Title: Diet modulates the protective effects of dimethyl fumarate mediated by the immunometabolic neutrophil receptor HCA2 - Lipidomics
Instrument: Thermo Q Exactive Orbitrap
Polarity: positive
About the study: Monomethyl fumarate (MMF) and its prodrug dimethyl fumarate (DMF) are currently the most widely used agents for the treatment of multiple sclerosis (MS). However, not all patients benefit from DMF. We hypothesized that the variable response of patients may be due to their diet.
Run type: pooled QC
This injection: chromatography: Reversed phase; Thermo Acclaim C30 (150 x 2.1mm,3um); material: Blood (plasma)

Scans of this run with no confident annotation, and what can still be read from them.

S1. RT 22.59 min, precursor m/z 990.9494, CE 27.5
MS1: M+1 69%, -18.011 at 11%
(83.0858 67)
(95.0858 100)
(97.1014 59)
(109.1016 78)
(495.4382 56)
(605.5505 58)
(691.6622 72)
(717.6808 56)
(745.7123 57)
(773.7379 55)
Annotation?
Tentative composition C63H124NO6+.
Peak formulas, by exact mass: 83.0858: C6H11+; 95.0858: C7H11+; 97.1014: C7H13+; 109.1016: C8H13+; 605.5505: C39H73O4+; 691.6622: C45H87O4+; 717.6808: C47H89O4+; 745.7123: C49H93O4+; 773.7379: C51H97O4+

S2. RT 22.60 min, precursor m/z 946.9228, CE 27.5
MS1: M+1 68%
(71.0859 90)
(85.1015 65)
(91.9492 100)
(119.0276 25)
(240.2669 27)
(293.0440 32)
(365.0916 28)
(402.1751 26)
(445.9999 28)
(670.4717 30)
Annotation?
Fragments with one fitting formula: 85.1015 C6H13+, 71.0859 C5H11+.

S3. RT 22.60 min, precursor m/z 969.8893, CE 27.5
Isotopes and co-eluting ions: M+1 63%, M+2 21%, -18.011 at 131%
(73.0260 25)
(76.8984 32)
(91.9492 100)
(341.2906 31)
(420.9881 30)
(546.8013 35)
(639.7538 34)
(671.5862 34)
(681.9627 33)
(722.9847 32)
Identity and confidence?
Tentative composition C61H118NaO6+. Another ion of the same compound would help confirm this. Some main peaks are unassigned, so the spectrum may be mixed.

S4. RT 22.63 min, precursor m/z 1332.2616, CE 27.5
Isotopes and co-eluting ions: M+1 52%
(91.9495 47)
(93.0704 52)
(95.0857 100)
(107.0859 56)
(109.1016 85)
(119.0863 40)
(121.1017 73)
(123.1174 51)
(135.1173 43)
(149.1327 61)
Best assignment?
Fragments with one fitting formula: 149.1327 C11H17+, 135.1173 C10H15+, 123.1174 C9H15+, 121.1017 C9H13+, 119.0863 C9H11+, 109.1016 C8H13+, 107.0859 C8H11+, 95.0857 C7H11+, 93.0704 C7H9+.

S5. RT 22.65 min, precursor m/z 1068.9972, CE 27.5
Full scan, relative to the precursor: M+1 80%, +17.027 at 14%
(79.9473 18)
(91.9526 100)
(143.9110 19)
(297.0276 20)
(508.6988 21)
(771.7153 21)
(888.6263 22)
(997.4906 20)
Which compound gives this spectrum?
Tentative composition C69H130NO6+. This scan alone may not settle the call. Some main peaks are unassigned, so the spectrum may be mixed.

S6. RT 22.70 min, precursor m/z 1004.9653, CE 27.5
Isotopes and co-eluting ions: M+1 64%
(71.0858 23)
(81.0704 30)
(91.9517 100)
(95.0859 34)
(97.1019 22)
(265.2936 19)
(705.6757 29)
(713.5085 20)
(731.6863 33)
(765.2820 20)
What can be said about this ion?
Fragments with one fitting formula: 97.1019 C7H13+, 95.0859 C7H11+, 81.0704 C6H9+, 71.0858 C5H11+.

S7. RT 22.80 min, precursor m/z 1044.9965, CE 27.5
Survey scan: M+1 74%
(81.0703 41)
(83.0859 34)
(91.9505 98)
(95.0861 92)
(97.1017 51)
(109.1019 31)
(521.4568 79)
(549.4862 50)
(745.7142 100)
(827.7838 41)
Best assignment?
Fragments with one fitting formula: 109.1019 C8H13+, 97.1017 C7H13+, 95.0861 C7H11+, 83.0859 C6H11+, 81.0703 C6H9+.

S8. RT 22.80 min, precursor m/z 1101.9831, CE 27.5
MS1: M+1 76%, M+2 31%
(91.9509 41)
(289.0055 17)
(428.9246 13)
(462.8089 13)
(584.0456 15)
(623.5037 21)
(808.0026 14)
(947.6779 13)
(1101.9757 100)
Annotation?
Tentative composition C71H130NaO6+. Another ion of the same compound would help confirm this. Some main peaks are unassigned, so the spectrum may be mixed.

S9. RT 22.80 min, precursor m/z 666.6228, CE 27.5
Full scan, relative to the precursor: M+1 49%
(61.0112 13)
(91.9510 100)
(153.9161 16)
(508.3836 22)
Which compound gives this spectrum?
Likely inorganic or metal-containing ion. Confidence 0.65.

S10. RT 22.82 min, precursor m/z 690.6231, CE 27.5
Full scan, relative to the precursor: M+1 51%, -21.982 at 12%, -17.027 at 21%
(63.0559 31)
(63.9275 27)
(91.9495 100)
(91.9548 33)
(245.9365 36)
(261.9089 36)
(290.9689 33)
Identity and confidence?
Likely inorganic or metal-containing ion. Confidence 0.65.

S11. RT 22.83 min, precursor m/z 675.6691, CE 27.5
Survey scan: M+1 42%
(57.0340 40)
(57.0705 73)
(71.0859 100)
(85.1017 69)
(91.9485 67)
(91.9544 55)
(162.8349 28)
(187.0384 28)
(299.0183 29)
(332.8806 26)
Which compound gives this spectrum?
Fragments with one fitting formula: 85.1017 C6H13+, 71.0859 C5H11+, 57.0705 C4H9+, 57.0340 C3H5O+. Formula candidates: C45H87O3+ 0.43.

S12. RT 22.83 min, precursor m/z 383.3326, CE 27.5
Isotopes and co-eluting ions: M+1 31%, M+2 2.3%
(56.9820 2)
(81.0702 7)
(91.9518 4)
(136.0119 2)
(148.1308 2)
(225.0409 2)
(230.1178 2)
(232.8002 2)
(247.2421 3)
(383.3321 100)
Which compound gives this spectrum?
The ion is C27H43O+. This scan alone may not settle the call.

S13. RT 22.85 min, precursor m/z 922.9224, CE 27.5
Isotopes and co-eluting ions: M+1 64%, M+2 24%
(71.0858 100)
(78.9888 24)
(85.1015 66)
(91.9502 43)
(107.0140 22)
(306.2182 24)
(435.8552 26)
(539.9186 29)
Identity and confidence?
Fragments with one fitting formula: 85.1015 C6H13+, 71.0858 C5H11+.

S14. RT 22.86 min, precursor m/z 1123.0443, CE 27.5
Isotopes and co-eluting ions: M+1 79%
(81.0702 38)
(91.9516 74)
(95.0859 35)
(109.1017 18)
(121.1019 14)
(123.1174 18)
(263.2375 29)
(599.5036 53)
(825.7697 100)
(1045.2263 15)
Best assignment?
Tentative composition C73H136NO6+.
Peak formulas, by exact mass: 81.0702: C6H9+; 95.0859: C7H11+; 109.1017: C8H13+; 121.1019: C9H13+; 123.1174: C9H15+; 263.2375: C18H31O+; 825.7697: C55H101O4+

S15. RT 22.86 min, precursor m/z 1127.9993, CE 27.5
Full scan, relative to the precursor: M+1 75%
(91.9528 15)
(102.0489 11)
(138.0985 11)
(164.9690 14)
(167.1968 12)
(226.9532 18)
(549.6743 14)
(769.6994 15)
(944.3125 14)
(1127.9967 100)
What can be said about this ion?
Tentative composition C73H132NaO6+. Another ion of the same compound would help confirm this.

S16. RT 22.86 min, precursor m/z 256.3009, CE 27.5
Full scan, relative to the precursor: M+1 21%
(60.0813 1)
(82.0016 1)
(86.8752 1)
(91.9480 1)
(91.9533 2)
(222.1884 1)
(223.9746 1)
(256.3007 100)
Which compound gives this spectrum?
The ion is C17H38N+.

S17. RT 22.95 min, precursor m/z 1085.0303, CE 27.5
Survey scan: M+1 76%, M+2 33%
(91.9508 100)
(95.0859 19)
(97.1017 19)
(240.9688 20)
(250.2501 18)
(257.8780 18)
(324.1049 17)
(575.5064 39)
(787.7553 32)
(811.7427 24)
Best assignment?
Fragments with one fitting formula: 97.1017 C7H13+, 95.0859 C7H11+.

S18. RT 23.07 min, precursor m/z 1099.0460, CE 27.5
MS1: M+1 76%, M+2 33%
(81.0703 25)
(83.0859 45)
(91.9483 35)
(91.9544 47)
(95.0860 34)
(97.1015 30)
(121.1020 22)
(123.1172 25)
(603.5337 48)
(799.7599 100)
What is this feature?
Fragments with one fitting formula: 123.1172 C9H15+, 121.1020 C9H13+, 97.1015 C7H13+, 95.0860 C7H11+, 83.0859 C6H11+, 81.0703 C6H9+.

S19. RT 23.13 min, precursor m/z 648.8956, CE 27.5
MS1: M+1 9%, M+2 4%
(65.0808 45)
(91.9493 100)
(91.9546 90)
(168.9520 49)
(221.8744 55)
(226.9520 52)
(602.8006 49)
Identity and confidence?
Likely inorganic or metal-containing ion. Confidence 0.65.

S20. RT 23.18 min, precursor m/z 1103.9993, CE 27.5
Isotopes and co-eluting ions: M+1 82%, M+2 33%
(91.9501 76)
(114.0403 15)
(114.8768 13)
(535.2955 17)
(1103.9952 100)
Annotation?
The ion is C71H132NaO6+. Another ion of the same compound would help confirm this. Some main peaks are unassigned, so the spectrum may be mixed.

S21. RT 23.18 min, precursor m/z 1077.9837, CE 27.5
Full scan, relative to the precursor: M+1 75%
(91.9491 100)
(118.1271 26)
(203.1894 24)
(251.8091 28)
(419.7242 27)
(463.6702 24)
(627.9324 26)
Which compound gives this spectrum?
Tentative composition C69H130NaO6+. Another ion of the same compound would help confirm this. Some main peaks are unassigned, so the spectrum may be mixed.

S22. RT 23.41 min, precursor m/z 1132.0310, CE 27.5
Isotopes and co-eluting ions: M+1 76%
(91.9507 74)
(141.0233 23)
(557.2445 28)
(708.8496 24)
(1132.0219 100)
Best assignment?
Tentative composition C73H136NaO6+. Another ion of the same compound would help confirm this. Some main peaks are unassigned, so the spectrum may be mixed.

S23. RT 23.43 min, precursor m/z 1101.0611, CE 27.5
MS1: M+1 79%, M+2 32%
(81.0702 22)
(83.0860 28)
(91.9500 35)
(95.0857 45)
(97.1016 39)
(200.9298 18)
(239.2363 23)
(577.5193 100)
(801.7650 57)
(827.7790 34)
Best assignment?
The ion is C71H138NO6+. Likely class: Glycerolipids. Confidence 1.00.
Peak formulas, by exact mass: 81.0702: C6H9+; 83.0860: C6H11+; 95.0857: C7H11+; 97.1016: C7H13+; 239.2363: C16H31O+; 801.7650: C52H99NO4+•; 827.7790: C54H101NO4+•

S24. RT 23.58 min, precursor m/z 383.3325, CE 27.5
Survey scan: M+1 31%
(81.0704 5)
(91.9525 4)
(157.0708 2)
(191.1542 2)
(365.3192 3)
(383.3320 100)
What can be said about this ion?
Tentative composition C27H43O+. This scan alone may not settle the call. Confidence 0.72.
Possible structures (probability): 3,5-cholestadien-7-one, CC(C)CCCC(C)C1CCC2C3C(=O)C=C4C=CCCC4(C)C3CCC12C as [M+H]+, p=14%; CC(C)CCCC(C)C1CCC2C3C(C=O)=C4C=CCCC4(C)C3CCC12C as [M+H]+, p=5%; 7-Oxocholesterol, CC(C)CCCC(C)C1CCC2C3C(=O)C=C4CC(O)CCC4(C)C3CCC12C as [M+H-H2O]+, p=5%; something else, p=76%
Peak formulas, by exact mass: 81.0704: C6H9+; 365.3192: C27H41+ (H2O lost); 383.3320: precursor

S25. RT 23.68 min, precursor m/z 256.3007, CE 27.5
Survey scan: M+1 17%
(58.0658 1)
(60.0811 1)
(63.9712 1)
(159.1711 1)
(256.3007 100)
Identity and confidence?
Tentatively Trimethyltetradecylammonium, CCCCCCCCCCCCCC[N+](C)(C)C or a related isomer (C17H38N, [M]+). Likely class: Organonitrogen compounds. Confidence 0.51.
Possible structures for C17H38N [M]+ (probability): Trimethyltetradecylammonium, CCCCCCCCCCCCCC[N+](C)(C)C, p=51%; something else, p=49%
Peak formulas, by exact mass: 58.0658: C3H8N+; 60.0811: C3H10N+; 256.3007: precursor

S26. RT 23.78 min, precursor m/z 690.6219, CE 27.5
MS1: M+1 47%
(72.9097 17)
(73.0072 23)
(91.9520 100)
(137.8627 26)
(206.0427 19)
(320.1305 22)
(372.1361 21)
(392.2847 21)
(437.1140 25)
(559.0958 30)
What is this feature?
The ion is C47H80NO2+. This scan alone may not settle the call. Some main peaks are unassigned, so the spectrum may be mixed.

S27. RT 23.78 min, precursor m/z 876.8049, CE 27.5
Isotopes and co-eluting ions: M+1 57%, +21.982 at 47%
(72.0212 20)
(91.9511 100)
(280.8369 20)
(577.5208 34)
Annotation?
Tentative composition C55H106NO6+. Some main peaks are unassigned, so the spectrum may be mixed.

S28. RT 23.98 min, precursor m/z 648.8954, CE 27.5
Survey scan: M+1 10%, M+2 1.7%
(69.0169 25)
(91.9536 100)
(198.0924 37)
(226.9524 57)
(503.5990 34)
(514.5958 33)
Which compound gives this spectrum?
Likely inorganic or metal-containing ion. Confidence 0.65.

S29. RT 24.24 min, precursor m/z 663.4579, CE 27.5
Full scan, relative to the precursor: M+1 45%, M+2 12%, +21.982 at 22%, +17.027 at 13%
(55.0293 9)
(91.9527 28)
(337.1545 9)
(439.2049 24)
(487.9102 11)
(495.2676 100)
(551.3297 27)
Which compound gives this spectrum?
Likely Tris(2,4-di-tert-butylphenyl)phosphate, CC(C)(C)c1ccc(OP(=O)(Oc2ccc(C(C)(C)C)cc2C(C)(C)C)Oc2ccc(C(C)(C)C)cc2C(C)(C)C)c(C(C)(C)C)c1 or a close isomer (C42H63O4P, [M+H]+). Confidence 0.86.
Possible structures for C42H63O4P [M+H]+ (probability): Tris(2,4-di-tert-butylphenyl)phosphate, CC(C)(C)c1ccc(OP(=O)(Oc2ccc(C(C)(C)C)cc2C(C)(C)C)Oc2ccc(C(C)(C)C)cc2C(C)(C)C)c(C(C)(C)C)c1, p=38%; tris(3,5-ditert-butylphenyl) phosphate, CC(C)(C)c1cc(OP(=O)(Oc2cc(C(C)(C)C)cc(C(C)(C)C)c2)Oc2cc(C(C)(C)C)cc(C(C)(C)C)c2)cc(C(C)(C)C)c1, p=4%; something else, p=58%
Peak formulas, by exact mass: 439.2049: C26H32O4P+; 495.2676: C30H40O4P+; 551.3297: C34H48O4P+

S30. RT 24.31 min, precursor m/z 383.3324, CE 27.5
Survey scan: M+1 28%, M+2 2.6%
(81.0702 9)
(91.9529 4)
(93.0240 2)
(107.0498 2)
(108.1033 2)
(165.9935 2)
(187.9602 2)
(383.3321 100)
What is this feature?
The ion is C27H43O+. This scan alone may not settle the call.

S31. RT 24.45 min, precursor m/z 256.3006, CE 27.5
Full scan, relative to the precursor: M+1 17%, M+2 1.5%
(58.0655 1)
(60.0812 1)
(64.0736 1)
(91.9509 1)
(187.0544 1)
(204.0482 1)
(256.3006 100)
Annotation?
Tentative composition C17H38N+. This scan alone may not settle the call.

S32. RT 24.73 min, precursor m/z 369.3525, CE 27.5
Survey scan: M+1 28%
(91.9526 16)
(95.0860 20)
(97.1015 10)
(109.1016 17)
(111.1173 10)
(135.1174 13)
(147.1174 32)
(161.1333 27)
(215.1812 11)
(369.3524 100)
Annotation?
Tentatively 5-beta-cholestan-3-beta,6-beta-diol, CC(C)CCCC(C)C1CCC2C3CC(O)C4CC(O)CCC4(C)C3CCC12C or a related isomer (C27H48O2, [M+H-2H2O]+). Likely class: Steroids and steroid derivatives. Confidence 0.62.
Possible structures (probability): Cholestan-3-One, CC(C)CCCC(C)C1CCC2C3CCC4CC(=O)CCC4(C)C3CCC12C as [M+H-H2O]+, p=14%; 5-beta-cholestan-3-beta,6-beta-diol, CC(C)CCCC(C)C1CCC2C3CC(O)C4CC(O)CCC4(C)C3CCC12C as [M+H-2H2O]+, p=5%; CC(C)CCCC(C)C1CCC2C3CCC4CC(O)CC(O)C4(C)C3CCC12C as [M+H-2H2O]+, p=5%; 5alpha-Hydroxycholesterol, CC(C)CCCC(C)C1CCC2C3CCC4(O)CC(O)CCC4(C)C3CCC12C as [M+H-2H2O]+, p=3%; 5beta-cholestane-3alpha,7alpha-diol, CC(C)CCCC(C)C1CCC2C3C(O)CC4CC(O)CCC4(C)C3CCC12C as [M+H-2H2O]+, p=3%; something else, p=70%
Peak formulas, by exact mass: 95.0860: C7H11+; 97.1015: C7H13+; 109.1016: C8H13+; 111.1173: C8H15+; 135.1174: C10H15+; 147.1174: C11H15+; 161.1333: C12H17+; 215.1812: C16H23+; 369.3524: precursor

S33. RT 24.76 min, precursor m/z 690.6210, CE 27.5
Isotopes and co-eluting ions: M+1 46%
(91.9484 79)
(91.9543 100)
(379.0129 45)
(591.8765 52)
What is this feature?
Likely inorganic or metal-containing ion. Confidence 0.65.

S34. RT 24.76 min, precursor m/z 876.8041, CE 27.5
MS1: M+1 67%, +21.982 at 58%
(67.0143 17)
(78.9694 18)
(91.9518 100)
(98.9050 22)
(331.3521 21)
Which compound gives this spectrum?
The ion is C55H106NO6+. This scan alone may not settle the call. Some main peaks are unassigned, so the spectrum may be mixed.
